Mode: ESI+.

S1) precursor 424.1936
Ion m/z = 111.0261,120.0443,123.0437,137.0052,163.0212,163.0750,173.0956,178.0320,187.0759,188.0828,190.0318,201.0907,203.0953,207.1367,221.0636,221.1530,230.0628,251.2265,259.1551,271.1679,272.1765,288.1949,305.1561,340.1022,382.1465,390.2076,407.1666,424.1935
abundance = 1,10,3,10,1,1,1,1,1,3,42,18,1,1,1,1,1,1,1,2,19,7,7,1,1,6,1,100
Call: Candidate ion formulas, none certain: C25H30NO3S+ 0.90. Top candidate: [M+H]+ of C25H29NO3S. If C25H30NO3S+: assigned ions: 390.2076 C25H28NO3+, 305.1561 C18H25O2S+, 288.1949 C18H26NO2+, 271.1679 C18H23O2+, 201.0907 C13H13O2+, 190.0318 C10H8NOS+, 137.0052 C7H5OS+, 123.0437 C7H7O2+, 120.0443 C7H6NO+. Elutes at 6.6 min.

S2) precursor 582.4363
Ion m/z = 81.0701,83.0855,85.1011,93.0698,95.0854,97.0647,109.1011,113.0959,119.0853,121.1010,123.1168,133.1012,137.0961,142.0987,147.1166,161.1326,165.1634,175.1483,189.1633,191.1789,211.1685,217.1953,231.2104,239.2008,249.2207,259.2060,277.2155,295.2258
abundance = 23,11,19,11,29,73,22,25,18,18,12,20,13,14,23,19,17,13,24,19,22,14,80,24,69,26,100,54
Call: Best ion formula, uncertain: C33H60NO7+. Elutes at 5.7 min.
Assigned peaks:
- m/z 81.0701 C6H9+
- m/z 83.0855 C6H11+
- m/z 85.1011 C6H13+
- m/z 93.0698 C7H9+
- m/z 95.0854 C7H11+
- m/z 97.0647 C6H9O+
- m/z 109.1011 C8H13+
- m/z 113.0959 C7H13O+
- m/z 119.0853 C9H11+
- m/z 121.1010 C9H13+
- m/z 123.1168 C9H15+
- m/z 133.1012 C10H13+
- m/z 137.0961 C9H13O+
- m/z 147.1166 C11H15+
- m/z 161.1326 C12H17+
- m/z 165.1634 C12H21+
- m/z 175.1483 C13H19+
- m/z 189.1633 C14H21+
- m/z 191.1789 C14H23+
- m/z 211.1685 C13H23O2+
- m/z 217.1953 C16H25+
- m/z 231.2104 C17H27+
- m/z 239.2008 C15H27O2+
- m/z 249.2207 C17H29O+
- m/z 259.2060 C18H27O+
- m/z 277.2155 C18H29O2+
- m/z 295.2258 C18H31O3+

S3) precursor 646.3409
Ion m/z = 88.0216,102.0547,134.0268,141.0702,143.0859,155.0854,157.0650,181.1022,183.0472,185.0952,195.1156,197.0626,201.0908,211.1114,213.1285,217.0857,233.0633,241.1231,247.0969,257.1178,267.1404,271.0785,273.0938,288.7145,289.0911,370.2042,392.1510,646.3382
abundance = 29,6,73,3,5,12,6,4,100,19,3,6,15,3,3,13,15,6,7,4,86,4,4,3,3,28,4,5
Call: By mass alone: 155.0854 C12H11+, 102.0547 C4H8NO2+. Elutes at 4.5 min.

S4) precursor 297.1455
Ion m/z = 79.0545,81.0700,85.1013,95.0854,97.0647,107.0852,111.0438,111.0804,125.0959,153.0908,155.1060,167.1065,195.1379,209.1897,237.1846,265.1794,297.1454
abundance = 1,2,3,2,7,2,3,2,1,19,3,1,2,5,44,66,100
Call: Composition C17H22NaO3+; not identified further. This ion alone may not settle the call. Elutes at 5.0 min.

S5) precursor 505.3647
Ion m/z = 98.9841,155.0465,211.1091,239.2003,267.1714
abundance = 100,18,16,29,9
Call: A weak lead: LPA 24:0, C27H55O7P, [M+H-H2O]+. Elutes at 5.1 min.
Assigned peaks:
- m/z 98.9841 H4O4P+
- m/z 155.0465 C4H12O4P+
- m/z 211.1091 C8H20O4P+
- m/z 239.2003 C15H27O2+
- m/z 267.1714 C12H28O4P+

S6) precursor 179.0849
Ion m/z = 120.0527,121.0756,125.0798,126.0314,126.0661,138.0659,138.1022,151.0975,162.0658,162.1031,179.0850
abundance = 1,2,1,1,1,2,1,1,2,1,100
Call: Best ion formula, uncertain: C14H11+. May be an in-source fragment. Elutes at 5.3 min.

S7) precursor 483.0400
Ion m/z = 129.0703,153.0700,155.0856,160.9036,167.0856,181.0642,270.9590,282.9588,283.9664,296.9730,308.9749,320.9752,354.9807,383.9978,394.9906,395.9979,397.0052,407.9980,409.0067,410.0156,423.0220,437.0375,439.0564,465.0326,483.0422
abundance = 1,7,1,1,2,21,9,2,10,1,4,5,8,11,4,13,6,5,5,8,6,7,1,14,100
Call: Candidate ion formulas, none certain: C22H21BrNaO6+ 0.28. Elutes at 5.5 min.

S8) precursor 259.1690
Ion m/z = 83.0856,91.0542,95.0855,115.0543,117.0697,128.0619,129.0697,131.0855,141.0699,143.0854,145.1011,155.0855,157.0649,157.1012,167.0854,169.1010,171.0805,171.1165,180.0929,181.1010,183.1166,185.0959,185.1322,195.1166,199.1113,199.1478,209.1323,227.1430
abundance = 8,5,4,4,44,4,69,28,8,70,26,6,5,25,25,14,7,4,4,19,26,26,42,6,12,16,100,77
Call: Ion C17H23O2+, likely [M+H]+ of C17H22O2; structure open. Elutes at 4.9 min.
Ranked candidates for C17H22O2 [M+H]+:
- CCC=Cc1ccccc1C=CCCCC(=O)OC (in silico) (0.13)
- methyl (5S)-6-(3H-inden-1-yl)-5-methylhexanoate, COC(=O)CCCC(C)CC1=CCc2ccccc21 (0.03)
- other (0.84)
Assigned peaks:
- m/z 83.0856 C6H11+
- m/z 91.0542 C7H7+
- m/z 115.0543 C9H7+
- m/z 117.0697 C9H9+
- m/z 129.0697 C10H9+
- m/z 131.0855 C10H11+
- m/z 141.0699 C11H9+
- m/z 143.0854 C11H11+
- m/z 145.1011 C11H13+
- m/z 155.0855 C12H11+
- m/z 157.0649 C11H9O+
- m/z 157.1012 C12H13+
- m/z 169.1010 C13H13+ (loss of C4H10O2)
- m/z 171.0805 C12H11O+ (loss of C5H12O)
- m/z 171.1165 C13H15+ (loss of C4H8O2)
- m/z 181.1010 C14H13+ (loss of C3H10O2)
- m/z 183.1166 C14H15+ (loss of C3H8O2)
- m/z 185.0959 C13H13O+ (loss of C4H10O)
- m/z 185.1322 C14H17+ (loss of C3H6O2)
- m/z 195.1166 C15H15+ (loss of C2H8O2)
- m/z 199.1113 C14H15O+ (loss of C3H8O)
- m/z 199.1478 C15H19+ (loss of C2H4O2)
- m/z 209.1323 C16H17+ (loss of CH6O2)
- m/z 227.1430 C16H19O+ (loss of CH4O)

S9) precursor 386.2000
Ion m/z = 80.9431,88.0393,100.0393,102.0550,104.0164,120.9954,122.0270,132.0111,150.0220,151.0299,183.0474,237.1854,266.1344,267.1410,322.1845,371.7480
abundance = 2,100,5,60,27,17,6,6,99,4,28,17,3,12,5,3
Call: Candidate ion formulas, none certain: C19H32NO5S+ 0.71. Top candidate: [M+H]+ of C19H31NO5S. If C19H32NO5S+: peaks explained: 322.1845 C18H28NO2S+, 267.1410 C15H23O2S+, 237.1854 C15H25O2+, 183.0474 C9H11O2S+, 150.0220 C4H8NO3S+, 132.0111 C4H6NO2S+, 122.0270 C3H8NO2S+, 120.9954 C3H5O3S+, 104.0164 C3H6NOS+, 102.0550 C4H8NO2+, 100.0393 C4H6NO2+, 88.0393 C3H6NO2+. Elutes at 3.8 min.

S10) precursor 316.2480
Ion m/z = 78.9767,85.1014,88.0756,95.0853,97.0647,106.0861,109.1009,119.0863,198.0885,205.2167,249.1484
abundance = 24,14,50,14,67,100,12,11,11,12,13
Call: Best ion formula, uncertain: C17H34NO4+. Elutes at 4.9 min.
Assigned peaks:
- m/z 85.1014 C6H13+
- m/z 88.0756 C4H10NO+
- m/z 95.0853 C7H11+
- m/z 97.0647 C6H9O+
- m/z 106.0861 C4H12NO2+
- m/z 109.1009 C8H13+
- m/z 119.0863 C9H11+

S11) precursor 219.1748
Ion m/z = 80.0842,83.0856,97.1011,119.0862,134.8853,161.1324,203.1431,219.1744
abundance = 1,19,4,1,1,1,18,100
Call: Ion C15H23O+, likely [M+H]+ of C15H22O; structure open. Elutes at 3.5 min.
Assigned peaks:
- m/z 83.0856 C6H11+
- m/z 97.1011 C7H13+
- m/z 161.1324 C12H17+ (loss of C3H6O)
- m/z 203.1431 C14H19O+ (loss of CH4)
- m/z 219.1744 C15H23O+ precursor

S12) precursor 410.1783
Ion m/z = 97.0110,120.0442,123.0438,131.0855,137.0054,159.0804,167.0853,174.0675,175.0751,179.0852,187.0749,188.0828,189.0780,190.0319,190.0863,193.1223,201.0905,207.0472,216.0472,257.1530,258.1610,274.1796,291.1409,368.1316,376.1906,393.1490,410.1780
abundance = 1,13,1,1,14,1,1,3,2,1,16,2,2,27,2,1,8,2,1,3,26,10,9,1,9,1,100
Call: Ion C24H28NO3S+, likely [M+H]+ of C24H27NO3S; structure open. Elutes at 5.1 min.
Assigned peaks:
- m/z 120.0442 C7H6NO+
- m/z 137.0054 C7H5OS+
- m/z 159.0804 C11H11O+
- m/z 167.0853 C13H11+
- m/z 174.0675 C11H10O2+•
- m/z 175.0751 C11H11O2+
- m/z 179.0852 C14H11+
- m/z 187.0749 C12H11O2+
- m/z 190.0319 C10H8NOS+
- m/z 190.0863 C11H12NO2+
- m/z 193.1223 C12H17O2+
- m/z 201.0905 C13H13O2+
- m/z 207.0472 C11H11O2S+
- m/z 257.1530 C17H21O2+
- m/z 258.1610 C17H22O2+•
- m/z 274.1796 C17H24NO2+
- m/z 291.1409 C17H23O2S+
- m/z 376.1906 C24H26NO3+ (loss of H2S)
- m/z 410.1780 C24H28NO3S+ precursor

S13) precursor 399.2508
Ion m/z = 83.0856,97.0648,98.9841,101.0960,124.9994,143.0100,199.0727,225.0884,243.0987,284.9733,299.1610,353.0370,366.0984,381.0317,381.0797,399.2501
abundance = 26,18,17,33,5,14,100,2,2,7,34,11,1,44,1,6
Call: Likely Tri(butoxyethyl)phosphate, CCCCOCCOP(=O)(OCCOCCCC)OCCOCCCC (C18H39O7P, [M+H]+). Elutes at 5.3 min.
Ranked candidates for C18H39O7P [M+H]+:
- Tri(butoxyethyl)phosphate, CCCCOCCOP(=O)(OCCOCCCC)OCCOCCCC (0.87)
- other (0.13)
Assigned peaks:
- m/z 83.0856 C6H11+
- m/z 97.0648 C6H9O+
- m/z 98.9841 H4O4P+
- m/z 101.0960 C6H13O+ (*CCOCCCC)
- m/z 124.9994 C2H6O4P+
- m/z 143.0100 C2H8O5P+
- m/z 199.0727 C6H16O5P+
- m/z 299.1610 C12H28O6P+ (*OP(=O)(OCCOCCCC)OCCOCCCC)
- m/z 399.2501 C18H40O7P+ precursor

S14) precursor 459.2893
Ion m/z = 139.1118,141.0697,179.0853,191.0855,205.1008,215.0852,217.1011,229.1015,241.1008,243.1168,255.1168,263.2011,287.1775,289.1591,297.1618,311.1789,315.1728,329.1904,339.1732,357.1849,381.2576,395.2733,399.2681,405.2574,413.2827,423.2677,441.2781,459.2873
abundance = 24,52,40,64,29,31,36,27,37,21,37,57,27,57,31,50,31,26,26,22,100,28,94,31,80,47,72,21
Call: Best ion formula, uncertain: C31H39O3+. Elutes at 5.3 min.
Assigned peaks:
- m/z 139.1118 C9H15O+
- m/z 141.0697 C11H9+
- m/z 179.0853 C14H11+
- m/z 191.0855 C15H11+
- m/z 205.1008 C16H13+
- m/z 215.0852 C17H11+
- m/z 217.1011 C17H13+
- m/z 229.1015 C18H13+
- m/z 241.1008 C19H13+
- m/z 243.1168 C19H15+
- m/z 255.1168 C20H15+
- m/z 263.2011 C17H27O2+
- m/z 289.1591 C21H21O+
- m/z 311.1789 C24H23+
- m/z 315.1728 C23H23O+
- m/z 329.1904 C24H25O+
- m/z 357.1849 C25H25O2+
- m/z 381.2576 C29H33+ (loss of C2H6O3)
- m/z 395.2733 C30H35+ (loss of CH2O2 + H2O)
- m/z 399.2681 C29H35O+ (loss of C2H4O2)
- m/z 405.2574 C31H33+ (loss of 3 H2O)
- m/z 413.2827 C30H37O+ (loss of CH2O2)
- m/z 423.2677 C31H35O+ (loss of 2 H2O)
- m/z 441.2781 C31H37O2+ (loss of H2O)
- m/z 459.2873 C31H39O3+ precursor

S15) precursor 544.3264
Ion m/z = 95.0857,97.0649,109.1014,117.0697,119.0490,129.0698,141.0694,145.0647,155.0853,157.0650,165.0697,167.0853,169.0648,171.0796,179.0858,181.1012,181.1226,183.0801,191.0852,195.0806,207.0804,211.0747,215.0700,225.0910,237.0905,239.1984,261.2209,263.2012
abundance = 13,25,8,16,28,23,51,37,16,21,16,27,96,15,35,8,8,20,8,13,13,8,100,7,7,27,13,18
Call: Candidate ion formulas, none certain: C31H46NO7+ 0.81. If C31H46NO7+: peaks explained: 263.2012 C17H27O2+, 261.2209 C18H29O+, 237.0905 C16H13O2+, 225.0910 C15H13O2+, 215.0700 C13H11O3+, 211.0747 C14H11O2+, 207.0804 C15H11O+, 195.0806 C14H11O+, 191.0852 C15H11+, 183.0801 C13H11O+, 181.1226 C11H17O2+, 181.1012 C14H13+, 179.0858 C14H11+, 171.0796 C12H11O+, 169.0648 C12H9O+, 167.0853 C13H11+, 165.0697 C13H9+, 157.0650 C11H9O+, 155.0853 C12H11+, 145.0647 C10H9O+, 141.0694 C11H9+, 129.0698 C10H9+, 119.0490 C8H7O+, 117.0697 C9H9+, 109.1014 C8H13+, 97.0649 C6H9O+, 95.0857 C7H11+. Elutes at 5.3 min.

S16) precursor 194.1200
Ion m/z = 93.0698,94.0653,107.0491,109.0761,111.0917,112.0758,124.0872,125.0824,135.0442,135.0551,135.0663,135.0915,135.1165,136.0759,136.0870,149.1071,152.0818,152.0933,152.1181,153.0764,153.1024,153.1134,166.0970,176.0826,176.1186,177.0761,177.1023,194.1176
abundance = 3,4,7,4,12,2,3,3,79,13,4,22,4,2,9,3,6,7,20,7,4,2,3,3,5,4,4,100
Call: Best ion formula, uncertain: C11H16NO2+. Elutes at 7.7 min.
Assigned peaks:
- m/z 94.0653 C6H8N+
- m/z 107.0491 C7H7O+ (loss of C4H9NO)
- m/z 135.0442 C8H7O2+ (loss of C3H9N)
- m/z 135.1165 C10H15+ (loss of CHNO2)
- m/z 194.1176 C11H16NO2+ precursor

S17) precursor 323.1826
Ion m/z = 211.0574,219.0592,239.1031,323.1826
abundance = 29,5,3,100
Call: Best ion formula, uncertain: C16H28NaO5+. This ion alone may not settle the call. Elutes at 5.3 min.
Assigned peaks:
- m/z 211.0574 C8H12NaO5+
- m/z 323.1826 C16H28NaO5+ precursor

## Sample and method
Species: Pseudomonas
MS platform: Q Exactive
Fraction: 13
Project: Fractions Pseudomonas
Accession: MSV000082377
